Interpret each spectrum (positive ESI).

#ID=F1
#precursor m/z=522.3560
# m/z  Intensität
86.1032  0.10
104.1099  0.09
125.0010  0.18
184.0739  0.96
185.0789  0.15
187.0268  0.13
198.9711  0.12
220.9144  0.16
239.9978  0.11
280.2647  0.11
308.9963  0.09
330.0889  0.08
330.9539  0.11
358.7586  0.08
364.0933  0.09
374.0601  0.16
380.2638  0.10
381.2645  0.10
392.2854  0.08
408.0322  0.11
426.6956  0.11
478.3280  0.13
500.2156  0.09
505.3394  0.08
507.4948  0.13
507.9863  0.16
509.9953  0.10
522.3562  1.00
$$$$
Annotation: Ion formula probably C26H53NO7P+. Eluted at 8.6 min.

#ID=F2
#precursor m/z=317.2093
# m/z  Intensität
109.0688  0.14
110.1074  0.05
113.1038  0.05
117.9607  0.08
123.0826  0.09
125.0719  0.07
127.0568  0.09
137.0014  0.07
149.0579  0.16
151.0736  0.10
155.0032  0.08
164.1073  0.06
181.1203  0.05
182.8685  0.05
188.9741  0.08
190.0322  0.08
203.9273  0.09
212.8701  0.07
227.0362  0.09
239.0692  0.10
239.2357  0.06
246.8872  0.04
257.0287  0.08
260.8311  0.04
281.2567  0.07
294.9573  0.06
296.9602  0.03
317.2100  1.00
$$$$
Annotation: The ion is C18H30NaO3+. Another ion of the same compound would help confirm this. Eluted at 8.6 min.

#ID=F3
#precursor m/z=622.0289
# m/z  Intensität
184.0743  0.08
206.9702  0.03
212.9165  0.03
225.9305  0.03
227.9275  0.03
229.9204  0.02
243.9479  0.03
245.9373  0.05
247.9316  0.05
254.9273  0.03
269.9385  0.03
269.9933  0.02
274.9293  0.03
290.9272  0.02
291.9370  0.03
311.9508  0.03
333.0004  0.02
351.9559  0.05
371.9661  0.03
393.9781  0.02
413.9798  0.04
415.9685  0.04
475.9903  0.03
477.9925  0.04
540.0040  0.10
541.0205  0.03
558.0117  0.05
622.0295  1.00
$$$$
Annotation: Losses from the precursor: CH2O2 + H2O to 558.0117. Eluted at 8.6 min.

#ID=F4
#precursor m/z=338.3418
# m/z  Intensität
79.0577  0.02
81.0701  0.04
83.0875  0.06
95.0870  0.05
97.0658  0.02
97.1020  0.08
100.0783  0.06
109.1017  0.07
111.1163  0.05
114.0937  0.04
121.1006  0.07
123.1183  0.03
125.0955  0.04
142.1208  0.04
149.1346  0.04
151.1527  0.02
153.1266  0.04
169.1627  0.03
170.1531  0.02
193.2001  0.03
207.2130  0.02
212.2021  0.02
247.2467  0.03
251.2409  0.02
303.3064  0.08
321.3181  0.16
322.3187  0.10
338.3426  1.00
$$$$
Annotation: The ion is C22H44NO+. Eluted at 8.7 min.

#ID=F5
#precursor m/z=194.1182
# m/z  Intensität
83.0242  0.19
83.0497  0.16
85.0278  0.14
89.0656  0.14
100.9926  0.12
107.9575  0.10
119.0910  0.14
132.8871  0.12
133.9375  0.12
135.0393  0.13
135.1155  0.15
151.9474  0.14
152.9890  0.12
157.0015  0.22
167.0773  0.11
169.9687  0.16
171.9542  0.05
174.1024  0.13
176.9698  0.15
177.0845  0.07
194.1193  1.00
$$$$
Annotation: No annotation. Eluted at 8.7 min.

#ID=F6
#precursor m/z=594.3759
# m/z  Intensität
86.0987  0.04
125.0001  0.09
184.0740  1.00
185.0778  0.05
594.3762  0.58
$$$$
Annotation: A weak lead: PC 21:1;O, C29H56NO9P, [M+H]+. (p = 0.53). Eluted at 8.8 min.
Assigned peaks: 594.3762 = precursor | 184.0740 = C5H15NO4P+ | 125.0001 = C2H6O4P+

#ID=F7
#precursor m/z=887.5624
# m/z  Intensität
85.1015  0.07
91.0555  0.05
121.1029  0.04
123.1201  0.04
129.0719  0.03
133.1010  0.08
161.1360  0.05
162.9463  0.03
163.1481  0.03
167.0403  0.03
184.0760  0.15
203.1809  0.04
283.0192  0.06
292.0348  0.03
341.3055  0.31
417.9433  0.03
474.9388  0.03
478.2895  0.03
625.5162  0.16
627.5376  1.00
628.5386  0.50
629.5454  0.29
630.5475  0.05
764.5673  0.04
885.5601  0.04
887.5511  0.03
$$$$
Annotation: A weak lead: PI 38:4, C47H83O13P, [M+H]+. (p = 0.59). Eluted at 9.1 min.
Assigned peaks: 627.5376 = C41H71O4+ | 341.3055 = C21H41O3+ | 133.1010 = C10H13+ | 85.1015 = C6H13+

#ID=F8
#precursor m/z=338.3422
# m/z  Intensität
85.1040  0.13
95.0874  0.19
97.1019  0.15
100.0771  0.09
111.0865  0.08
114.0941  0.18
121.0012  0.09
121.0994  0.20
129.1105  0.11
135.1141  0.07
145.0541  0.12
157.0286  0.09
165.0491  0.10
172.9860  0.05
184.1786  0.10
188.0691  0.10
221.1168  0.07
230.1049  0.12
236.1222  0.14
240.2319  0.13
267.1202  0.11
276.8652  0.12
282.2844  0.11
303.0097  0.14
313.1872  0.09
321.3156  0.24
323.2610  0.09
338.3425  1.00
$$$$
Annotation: The ion is C22H44NO+. Eluted at 9.2 min.

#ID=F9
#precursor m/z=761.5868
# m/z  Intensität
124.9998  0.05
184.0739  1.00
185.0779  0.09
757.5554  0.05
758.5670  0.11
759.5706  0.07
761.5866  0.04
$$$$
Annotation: Likely the lipid PC 34:1 (C42H82NO8P, [M+H]+). The selected precursor is its M+1 isotope peak. (p = 0.86). Eluted at 9.3 min.

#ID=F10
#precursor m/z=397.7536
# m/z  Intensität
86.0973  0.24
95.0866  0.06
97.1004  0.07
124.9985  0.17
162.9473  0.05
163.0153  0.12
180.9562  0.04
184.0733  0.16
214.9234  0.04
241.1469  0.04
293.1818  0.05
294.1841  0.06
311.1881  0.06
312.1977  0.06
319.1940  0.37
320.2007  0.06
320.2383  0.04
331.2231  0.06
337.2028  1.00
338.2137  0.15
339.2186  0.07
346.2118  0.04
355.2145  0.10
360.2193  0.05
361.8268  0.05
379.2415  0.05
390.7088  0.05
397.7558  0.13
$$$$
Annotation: No annotation. Eluted at 9.4 min.

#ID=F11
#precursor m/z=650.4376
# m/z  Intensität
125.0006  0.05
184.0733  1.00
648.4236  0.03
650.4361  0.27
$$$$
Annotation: A weak lead: PC 25:1;O, C33H64NO9P, [M+H]+. A better scan would help confirm this. (p = 0.67). Eluted at 9.6 min.
Assigned peaks: 650.4361 = precursor | 184.0733 = C5H15NO4P+ | 125.0006 = C2H6O4P+

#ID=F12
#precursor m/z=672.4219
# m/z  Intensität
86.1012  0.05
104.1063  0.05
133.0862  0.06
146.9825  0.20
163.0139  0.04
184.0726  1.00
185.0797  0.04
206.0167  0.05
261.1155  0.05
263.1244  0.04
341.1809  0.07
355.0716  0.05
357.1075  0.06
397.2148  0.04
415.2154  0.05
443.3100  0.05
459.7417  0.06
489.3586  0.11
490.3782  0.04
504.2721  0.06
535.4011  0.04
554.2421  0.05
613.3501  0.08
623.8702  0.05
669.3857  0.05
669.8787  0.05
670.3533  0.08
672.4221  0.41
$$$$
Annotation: Ion formula probably C33H64NNaO9P+. (p = 0.75). Eluted at 9.7 min.
Assigned peaks: 672.4221 = precursor | 613.3501 = C30H55NaO9P+ (C3H9N lost) | 535.4011 = C32H55O6+ (CH9NNaO3P lost) | 489.3586 = C30H49O5+ (C3H15NNaO4P lost) | 357.1075 = C14H23NaO7P+ | 263.1244 = C13H20NaO4+ | 163.0139 = C3H9NaO4P+ | 146.9825 = C2H5NaO4P+ | 104.1063 = C5H14NO+

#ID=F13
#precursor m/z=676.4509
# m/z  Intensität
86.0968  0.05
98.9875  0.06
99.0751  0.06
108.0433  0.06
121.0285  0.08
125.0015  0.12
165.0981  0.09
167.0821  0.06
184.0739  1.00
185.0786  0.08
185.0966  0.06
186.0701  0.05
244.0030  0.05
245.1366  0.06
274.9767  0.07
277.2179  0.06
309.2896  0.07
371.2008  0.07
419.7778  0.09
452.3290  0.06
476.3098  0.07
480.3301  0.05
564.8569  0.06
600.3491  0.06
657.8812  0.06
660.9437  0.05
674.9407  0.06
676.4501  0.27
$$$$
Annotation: Likely formula C35H66NO9P ([M+H]+, ion C35H67NO9P+). Likely class: Glycerophospholipids. A better scan would help confirm this. (p = 0.72). Eluted at 9.9 min.
Assigned peaks: 676.4501 = precursor | 480.3301 = C27H46NO6+ (C8H21O3P lost) | 452.3290 = C26H47NO3P+ | 371.2008 = C26H27O2+ | 185.0966 = C13H13O+ | 184.0739 = C5H15NO4P+ | 121.0285 = C7H5O2+ | 86.0968 = C5H12N+

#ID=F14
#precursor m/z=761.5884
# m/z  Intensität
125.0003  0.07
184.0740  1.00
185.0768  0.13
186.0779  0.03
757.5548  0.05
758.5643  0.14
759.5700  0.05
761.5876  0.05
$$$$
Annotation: Likely the lipid PC 34:1 (C42H82NO8P, [M+H]+). The selected precursor is its M+1 isotope peak. (p = 0.87). Eluted at 10.0 min.

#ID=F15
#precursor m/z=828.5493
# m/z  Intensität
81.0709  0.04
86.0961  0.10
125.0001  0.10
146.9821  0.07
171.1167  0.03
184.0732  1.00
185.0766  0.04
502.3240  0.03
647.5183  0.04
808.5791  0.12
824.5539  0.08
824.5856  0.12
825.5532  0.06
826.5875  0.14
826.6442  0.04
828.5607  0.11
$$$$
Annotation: Likely the lipid PC 40:9 (C48H78NO8P, [M+H]+). A better scan would help confirm this. (p = 0.81). Eluted at 10.1 min.
Assigned peaks: 828.5607 = precursor | 184.0732 = C5H15NO4P+ | 125.0001 = C2H6O4P+ | 86.0961 = C5H12N+

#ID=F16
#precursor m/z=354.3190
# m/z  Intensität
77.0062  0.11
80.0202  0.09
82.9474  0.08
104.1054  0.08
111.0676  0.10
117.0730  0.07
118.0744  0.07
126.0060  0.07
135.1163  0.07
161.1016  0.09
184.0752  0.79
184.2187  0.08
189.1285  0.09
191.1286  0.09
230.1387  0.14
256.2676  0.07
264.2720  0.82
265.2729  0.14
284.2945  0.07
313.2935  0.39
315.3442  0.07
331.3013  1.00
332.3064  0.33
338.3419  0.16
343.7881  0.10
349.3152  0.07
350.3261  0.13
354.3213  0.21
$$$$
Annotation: Not annotated. Eluted at 10.1 min.

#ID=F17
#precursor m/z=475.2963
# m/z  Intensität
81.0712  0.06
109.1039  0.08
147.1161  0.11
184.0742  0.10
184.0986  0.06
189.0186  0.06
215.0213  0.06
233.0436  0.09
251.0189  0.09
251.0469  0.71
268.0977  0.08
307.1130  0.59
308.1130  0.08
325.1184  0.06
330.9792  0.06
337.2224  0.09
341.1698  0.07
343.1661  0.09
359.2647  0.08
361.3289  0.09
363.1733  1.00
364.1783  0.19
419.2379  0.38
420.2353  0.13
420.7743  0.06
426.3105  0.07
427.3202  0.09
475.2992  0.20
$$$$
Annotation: Ion formula probably C28H44O4P+. A better scan would help confirm this. (p = 0.80). Eluted at 10.2 min.
Assigned peaks: 475.2992 = precursor | 363.1733 = C20H28O4P+ (C8H16 lost) | 251.0469 = C12H12O4P+ | 147.1161 = C11H15+
Ranked candidates for C28H43O4P [M+H]+: CC(C)(C)CC(C)(C)c1ccc(OP(=O)(O)Oc2ccc(C(C)(C)CC(C)(C)C)cc2)cc1 7% | bis(2,4-ditert-butylphenyl) hydrogen phosphate, CC(C)(C)c1ccc(OP(=O)(O)Oc2ccc(C(C)(C)C)cc2C(C)(C)C)c(C(C)(C)C)c1 4% | bis(4-tert-butylphenyl) 2-ethylhexyl phosphate, CCCCC(CC)COP(=O)(Oc1ccc(C(C)(C)C)cc1)Oc1ccc(C(C)(C)C)cc1 3% | none of these 86%

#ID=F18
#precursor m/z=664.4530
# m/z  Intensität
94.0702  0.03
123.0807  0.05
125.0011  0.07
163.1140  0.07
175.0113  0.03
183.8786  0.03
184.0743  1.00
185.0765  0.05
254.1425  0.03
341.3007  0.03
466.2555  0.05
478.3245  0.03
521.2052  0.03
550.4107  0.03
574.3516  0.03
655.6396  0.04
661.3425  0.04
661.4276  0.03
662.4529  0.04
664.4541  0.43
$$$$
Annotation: Ion formula probably C34H67NO9P+. Likely class: Glycerophospholipids. (p = 0.82). Eluted at 10.2 min.
Assigned peaks: 664.4541 = precursor | 466.2555 = C21H41NO8P+ (C13H26O lost) | 184.0743 = C5H15NO4P+ | 123.0807 = C8H11O+

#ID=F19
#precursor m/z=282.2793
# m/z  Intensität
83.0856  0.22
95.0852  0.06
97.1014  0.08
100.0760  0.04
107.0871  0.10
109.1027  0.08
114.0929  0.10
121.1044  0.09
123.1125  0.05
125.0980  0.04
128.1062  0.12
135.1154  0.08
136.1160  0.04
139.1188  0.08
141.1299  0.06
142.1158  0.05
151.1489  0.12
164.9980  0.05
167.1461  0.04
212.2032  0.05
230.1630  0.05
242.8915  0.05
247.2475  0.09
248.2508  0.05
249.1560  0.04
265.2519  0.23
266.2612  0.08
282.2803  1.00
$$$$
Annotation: A weak lead: FA 18:1 amide, C18H35NO, [M+H]+. Eluted at 10.3 min.

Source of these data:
MS platform: maXis 4G
Study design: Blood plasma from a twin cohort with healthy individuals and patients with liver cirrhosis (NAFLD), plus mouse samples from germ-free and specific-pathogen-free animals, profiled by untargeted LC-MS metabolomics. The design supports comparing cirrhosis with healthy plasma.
Sample metadata: run type: blank
Title: Nobel twin study blood plasma
Accession: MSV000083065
